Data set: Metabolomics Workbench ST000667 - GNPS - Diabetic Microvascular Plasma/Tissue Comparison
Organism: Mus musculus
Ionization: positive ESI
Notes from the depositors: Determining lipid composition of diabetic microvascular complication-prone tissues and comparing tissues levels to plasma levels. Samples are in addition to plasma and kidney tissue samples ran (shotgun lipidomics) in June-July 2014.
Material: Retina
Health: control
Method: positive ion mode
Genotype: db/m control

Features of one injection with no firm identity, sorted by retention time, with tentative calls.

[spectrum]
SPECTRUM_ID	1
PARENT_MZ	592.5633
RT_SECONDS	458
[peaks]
250.253	6 <C17H32N+>
262.252	71 <C18H32N+>
280.263	10 <C18H34NO+>
290.289	1
312.326	2
544.544	3
556.540	9
574.554	100 <C38H72NO2+>
592.564	17 <C38H74NO3+ precursor>
Interpretation: Tentatively the lipid Cer 38:2;O2 (C38H73NO3, [M+H]+).

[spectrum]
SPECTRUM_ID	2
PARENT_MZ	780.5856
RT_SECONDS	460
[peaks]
294.314	2
307.299	3 <C21H39O+>
358.309	1
389.304	74 <C25H41O3+>
392.291	33 <C20H43NO4P+>
466.327	2
512.311	6 <C27H47NO6P+>
639.568	25 <C43H75O3+>
762.575	3
778.080	1
780.585	100 <C45H83NO7P+ precursor>
Interpretation: Tentatively the lipid PE O-40:5 (C45H82NO7P, [M+H]+).

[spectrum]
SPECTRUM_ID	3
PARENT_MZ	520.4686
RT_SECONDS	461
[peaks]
57.073	2
107.049	24 <C7H7O+>
121.063	3
149.060	52 <C9H9O2+>
163.111	8 <C11H15O+>
167.071	25 <C9H11O3+>
205.122	8 <C13H17O2+>
219.175	6 <C15H23O+>
391.318	100 <C25H43O3+>
447.383	93 <C29H51O3+>
503.268	2
503.304	4
503.441	22
520.467	48 <C33H62NO3+ precursor>
Interpretation: Tentatively hexadecyl 3-(3,5-ditert-butyl-4-hydroxyphenyl)propanoate, CCCCCCCCCCCCCCCCOC(=O)CCc1cc(C(C)(C)C)c(O)c(C(C)(C)C)c1 or a related isomer (C33H58O3, [M+NH4]+).
Possible structures for C33H58O3 [M+NH4]+ (probability): hexadecyl 3-(3,5-ditert-butyl-4-hydroxyphenyl)propanoate, CCCCCCCCCCCCCCCCOC(=O)CCc1cc(C(C)(C)C)c(O)c(C(C)(C)C)c1 (0.61) | hexadecyl 3-(2,3-ditert-butyl-4-hydroxyphenyl)propanoate, CCCCCCCCCCCCCCCCOC(=O)CCc1ccc(O)c(C(C)(C)C)c1C(C)(C)C (0.07) | other (0.32)

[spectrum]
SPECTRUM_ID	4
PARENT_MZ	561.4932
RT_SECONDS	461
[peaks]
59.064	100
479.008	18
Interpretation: Tentative composition C35H65N2O3+. Another ion of the same compound would help confirm this.

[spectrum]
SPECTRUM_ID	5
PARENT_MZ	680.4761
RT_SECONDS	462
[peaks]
383.140	2
439.202	6 <C26H32O4P+>
495.266	21 <C30H40O4P+>
551.327	27 <C34H48O4P+>
607.389	38 <C38H56O4P+>
663.450	100 <C42H64O4P+>
680.478	10 <C42H67NO4P+ precursor>
Interpretation: [M+NH4]+ of C42H63O4P; probably Tris(2,4-di-tert-butylphenyl)phosphate, CC(C)(C)c1ccc(OP(=O)(Oc2ccc(C(C)(C)C)cc2C(C)(C)C)Oc2ccc(C(C)(C)C)cc2C(C)(C)C)c(C(C)(C)C)c1 or a near isomer.
Possible structures for C42H63O4P [M+NH4]+ (probability): Tris(2,4-di-tert-butylphenyl)phosphate, CC(C)(C)c1ccc(OP(=O)(Oc2ccc(C(C)(C)C)cc2C(C)(C)C)Oc2ccc(C(C)(C)C)cc2C(C)(C)C)c(C(C)(C)C)c1 (0.36) | tris(3,5-ditert-butylphenyl) phosphate, CC(C)(C)c1cc(OP(=O)(Oc2cc(C(C)(C)C)cc(C(C)(C)C)c2)Oc2cc(C(C)(C)C)cc(C(C)(C)C)c2)cc(C(C)(C)C)c1 (0.04) | other (0.60)

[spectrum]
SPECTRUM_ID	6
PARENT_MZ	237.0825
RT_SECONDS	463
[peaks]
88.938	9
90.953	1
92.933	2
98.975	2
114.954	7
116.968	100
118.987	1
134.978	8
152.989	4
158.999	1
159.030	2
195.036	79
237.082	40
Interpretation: Likely calcium adduct ion: CaC8H21O3S+.

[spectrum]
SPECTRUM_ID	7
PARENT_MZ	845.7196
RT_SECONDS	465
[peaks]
182.186	3
184.073	20 <C9H12O4+•>
195.036	3
253.084	5 <C16H13O3+>
589.615	1
629.589	2
633.574	9 <C36H77N2O6+>
651.579	1
655.559	5 <C38H75N2O6+>
660.601	17
663.460	1
700.549	1
769.655	1
785.498	17
787.661	100 <C46H91O9+>
810.636	1
810.673	13
828.672	11
828.708	3
838.623	15
845.719	6 <C48H97N2O9+ precursor>
Interpretation: Tentatively the lipid HexCer 42:1;O3 (C48H93NO9, [M+NH4]+).

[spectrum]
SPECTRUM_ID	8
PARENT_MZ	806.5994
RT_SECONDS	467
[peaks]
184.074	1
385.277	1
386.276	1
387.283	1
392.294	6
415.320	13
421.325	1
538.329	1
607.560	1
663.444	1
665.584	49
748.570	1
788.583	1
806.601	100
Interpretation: Composition C47H85NO7P+; not identified further.
